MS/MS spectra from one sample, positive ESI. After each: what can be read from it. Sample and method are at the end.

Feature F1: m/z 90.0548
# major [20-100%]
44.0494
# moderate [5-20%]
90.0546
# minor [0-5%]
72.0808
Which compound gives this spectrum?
Tentatively Alanine, CC(N)C(=O)O (C3H7NO2, [M+H]+). Confidence 0.51. Eluted at 17.3 min. CE 50.
Fragment ions: 90.0546 = C3H8NO2+ (precursor); 44.0494 = C2H6N+
Chance of each structure for C3H7NO2 [M+H]+: Alanine, CC(N)C(=O)O 51%; Sarcosine, CNCC(=O)O 13%; something else 36%

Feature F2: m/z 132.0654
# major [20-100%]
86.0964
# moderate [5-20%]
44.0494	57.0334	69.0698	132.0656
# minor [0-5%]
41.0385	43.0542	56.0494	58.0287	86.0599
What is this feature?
Composition C5H10NO3+; not identified further. Some main peaks are unassigned, so the spectrum may be mixed. The spectrum may be mixed. Eluted at 17.2 min. CE 50.

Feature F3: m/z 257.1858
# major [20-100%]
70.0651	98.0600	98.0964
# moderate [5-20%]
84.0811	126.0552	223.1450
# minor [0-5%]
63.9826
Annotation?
Best ion formula, uncertain: C13H25N2O3+. Confidence 0.83. The spectrum may be mixed. Eluted at 17.2 min. CE 50.
Fragment ions: 126.0552 = C6H8NO2+; 98.0964 = C6H12N+; 98.0600 = C5H8NO+; 84.0811 = C5H10N+; 70.0651 = C4H8N+

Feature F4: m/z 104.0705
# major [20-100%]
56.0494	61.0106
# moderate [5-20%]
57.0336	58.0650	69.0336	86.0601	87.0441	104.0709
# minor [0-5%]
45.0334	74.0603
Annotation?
Likely formula C4H9NO2 ([M+H]+, ion C4H10NO2+). Confidence 0.86. Eluted at 17.2 min. CE 50.
Fragment ions: 104.0709 = C4H10NO2+ (precursor); 87.0441 = C4H7O2+; 86.0601 = C4H8NO+; 74.0603 = C3H8NO+; 69.0336 = C4H5O+; 58.0650 = C3H8N+; 57.0336 = C3H5O+; 56.0494 = C3H6N+
Chance of each structure for C4H9NO2 [M+H]+: (3-aminooxetan-3-yl)methanol, NC1(CO)COC1 11%; something else 89%

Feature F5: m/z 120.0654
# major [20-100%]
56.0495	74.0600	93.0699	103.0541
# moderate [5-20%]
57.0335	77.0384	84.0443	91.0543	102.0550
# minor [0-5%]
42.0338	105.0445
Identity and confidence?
Composition C4H10NO3+; not identified further. Class: Carboxylic acids and derivatives. Confidence 1.00. Eluted at 17.2 min. CE 50.
Fragment ions: 102.0550 = C4H8NO2+; 84.0443 = C4H6NO+; 74.0600 = C3H8NO+; 57.0335 = C3H5O+; 56.0495 = C3H6N+

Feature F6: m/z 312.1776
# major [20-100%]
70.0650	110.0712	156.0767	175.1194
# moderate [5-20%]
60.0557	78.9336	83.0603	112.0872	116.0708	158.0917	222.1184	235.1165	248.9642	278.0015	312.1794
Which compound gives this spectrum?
[M+H]+ of C12H21N7O3; a weak lead is arginylhistidine, N=C(N)NCCCC(N)C(=O)NC(Cc1cnc[nH]1)C(=O)O or something close to it. Class: Carboxylic acids and derivatives. Confidence 0.51. Eluted at 17.3 min. CE 50.
Fragment ions: 312.1794 = C12H22N7O3+ (precursor); 175.1194 = C6H15N4O2+; 158.0917 = C6H12N3O2+; 156.0767 = C6H10N3O2+; 116.0708 = C5H10NO2+; 112.0872 = C5H10N3+; 110.0712 = C5H8N3+; 83.0603 = C4H7N2+; 70.0650 = C4H8N+
Chance of each structure for C12H21N7O3 [M+H]+: arginylhistidine, N=C(N)NCCCC(N)C(=O)NC(Cc1cnc[nH]1)C(=O)O 32%; histidylarginine, NC(N)=NCCCC(NC(=O)C(N)Cc1cnc[nH]1)C(=O)O 5%; something else 63%

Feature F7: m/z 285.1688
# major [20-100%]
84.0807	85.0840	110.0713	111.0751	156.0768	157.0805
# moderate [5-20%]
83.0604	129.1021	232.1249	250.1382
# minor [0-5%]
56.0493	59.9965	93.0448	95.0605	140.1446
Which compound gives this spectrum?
Small ions: 156.0768 C6H10N3O2+, 129.1021 C6H13N2O+, 110.0713 C5H8N3+, 84.0807 C5H10N+, 83.0604 C4H7N2+. Possible markers: 110.0713 (histidine immonium), 84.0807 (lysine or pipecolate immonium). The spectrum may be mixed. Eluted at 17.2 min. CE 50.

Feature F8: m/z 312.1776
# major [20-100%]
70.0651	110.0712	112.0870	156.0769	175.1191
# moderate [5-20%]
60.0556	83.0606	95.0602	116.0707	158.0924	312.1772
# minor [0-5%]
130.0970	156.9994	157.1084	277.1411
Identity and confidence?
[M+H]+ of C12H21N7O3; a weak lead is arginylhistidine, N=C(N)NCCCC(N)C(=O)NC(Cc1cnc[nH]1)C(=O)O or something close to it. Confidence 0.51. Eluted at 17.2 min. CE 50.
Fragment ions: 312.1772 = C12H22N7O3+ (precursor); 277.1411 = C12H17N6O2+; 175.1191 = C6H15N4O2+; 158.0924 = C6H12N3O2+; 157.1084 = C6H13N4O+; 156.0769 = C6H10N3O2+; 130.0970 = C5H12N3O+; 116.0707 = C5H10NO2+; 112.0870 = C5H10N3+; 110.0712 = C5H8N3+; 95.0602 = C5H7N2+; 83.0606 = C4H7N2+; 70.0651 = C4H8N+
Chance of each structure for C12H21N7O3 [M+H]+: arginylhistidine, N=C(N)NCCCC(N)C(=O)NC(Cc1cnc[nH]1)C(=O)O 32%; histidylarginine, NC(N)=NCCCC(NC(=O)C(N)Cc1cnc[nH]1)C(=O)O 5%; something else 63%

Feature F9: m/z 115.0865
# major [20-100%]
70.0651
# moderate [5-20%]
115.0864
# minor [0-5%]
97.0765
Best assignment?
Composition C5H11N2O+; not identified further. Class: Carboxylic acids and derivatives. Confidence 1.00. Eluted at 17.2 min. CE 50.
Fragment ions: 115.0864 = C5H11N2O+ (precursor); 70.0651 = C4H8N+
Chance of each structure: Ornithine, NCCCC(N)C(=O)O as [M+H-H2O]+ 30%; prolinamide, NC(=O)C1CCCN1 as [M+H]+ 6%; 3-aminopiperidin-2-one, NC1CCCNC1=O as [M+H]+ 3%; something else 61%

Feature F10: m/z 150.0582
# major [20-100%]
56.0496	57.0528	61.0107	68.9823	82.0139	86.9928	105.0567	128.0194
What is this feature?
Best ion formula, uncertain: C5H12NO2S+. Some main peaks are unassigned, so the spectrum may be mixed. Eluted at 17.2 min. CE 50.

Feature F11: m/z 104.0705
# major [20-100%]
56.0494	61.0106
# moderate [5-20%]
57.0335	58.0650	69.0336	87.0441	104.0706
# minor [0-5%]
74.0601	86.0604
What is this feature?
Likely formula C4H9NO2 ([M+H]+, ion C4H10NO2+). Confidence 0.86. Eluted at 17.3 min. CE 50.
Fragment ions: 104.0706 = C4H10NO2+ (precursor); 87.0441 = C4H7O2+; 74.0601 = C3H8NO+; 69.0336 = C4H5O+; 58.0650 = C3H8N+; 57.0335 = C3H5O+; 56.0494 = C3H6N+
Chance of each structure for C4H9NO2 [M+H]+: (3-aminooxetan-3-yl)methanol, NC1(CO)COC1 11%; something else 89%

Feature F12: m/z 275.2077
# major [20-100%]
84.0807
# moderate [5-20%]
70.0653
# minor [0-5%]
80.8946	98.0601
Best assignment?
Likely formula C12H26N4O3 ([M+H]+, ion C12H27N4O3+). This scan alone may not settle the call. Confidence 0.75. Eluted at 17.3 min. CE 50.
Fragment ions: 98.0601 = C5H8NO+; 84.0807 = C5H10N+; 70.0653 = C4H8N+

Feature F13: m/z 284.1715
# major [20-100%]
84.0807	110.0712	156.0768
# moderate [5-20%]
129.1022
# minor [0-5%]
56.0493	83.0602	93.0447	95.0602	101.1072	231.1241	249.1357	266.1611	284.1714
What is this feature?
[M+H]+ of C12H21N5O3; probably lysylhistidine, NCCCCC(N)C(=O)NC(Cc1cnc[nH]1)C(=O)O or a near isomer. Class: Carboxylic acids and derivatives. Confidence 0.72. Eluted at 17.3 min. CE 50.
Fragment ions: 284.1714 = C12H22N5O3+ (precursor); 231.1241 = C12H15N4O+; 156.0768 = C6H10N3O2+; 129.1022 = C6H13N2O+; 110.0712 = C5H8N3+; 95.0602 = C5H7N2+; 84.0807 = C5H10N+; 83.0602 = C4H7N2+
Chance of each structure for C12H21N5O3 [M+H]+: lysylhistidine, NCCCCC(N)C(=O)NC(Cc1cnc[nH]1)C(=O)O 72%; something else 28%

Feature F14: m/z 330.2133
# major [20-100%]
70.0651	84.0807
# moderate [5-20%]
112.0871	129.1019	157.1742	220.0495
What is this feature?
Likely formula C14H27N5O4 ([M+H]+, ion C14H28N5O4+). Confidence 0.76. Eluted at 17.2 min. CE 50.
Fragment ions: 129.1019 = C6H13N2O+; 112.0871 = C5H10N3+; 84.0807 = C5H10N+; 70.0651 = C4H8N+

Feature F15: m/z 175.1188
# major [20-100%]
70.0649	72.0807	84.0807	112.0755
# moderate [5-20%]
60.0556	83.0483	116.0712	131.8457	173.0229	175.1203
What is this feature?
Likely Arginine, NC(N)=NCCCC(N)C(=O)O (C6H14N4O2, [M+H]+). Class: Carboxylic acids and derivatives. Confidence 0.75. The spectrum may be mixed. Eluted at 17.2 min. CE 50.
Fragment ions: 175.1203 = C6H15N4O2+ (precursor); 116.0712 = C5H10NO2+ (piece *CCCC(N)C(=O)O); 84.0807 = C5H10N+; 72.0807 = C4H10N+; 70.0649 = C4H8N+
Chance of each structure for C6H14N4O2 [M+H]+: Arginine, NC(N)=NCCCC(N)C(=O)O 75%; something else 25%

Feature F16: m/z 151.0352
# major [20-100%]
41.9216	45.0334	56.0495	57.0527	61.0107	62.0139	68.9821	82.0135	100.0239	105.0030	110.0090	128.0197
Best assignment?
Probably not a sample metabolite as such: magnesium adduct ion, MgC5H7N2O2+. Confidence 0.52. Eluted at 17.3 min. CE 50.

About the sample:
Species: Escherichia coli
Instrument: Thermo Orbitrap Exploris 240
Run details: dose: 4x MIC; strain: clinical isolate; material: culture supernatant; time: 0 h
Study: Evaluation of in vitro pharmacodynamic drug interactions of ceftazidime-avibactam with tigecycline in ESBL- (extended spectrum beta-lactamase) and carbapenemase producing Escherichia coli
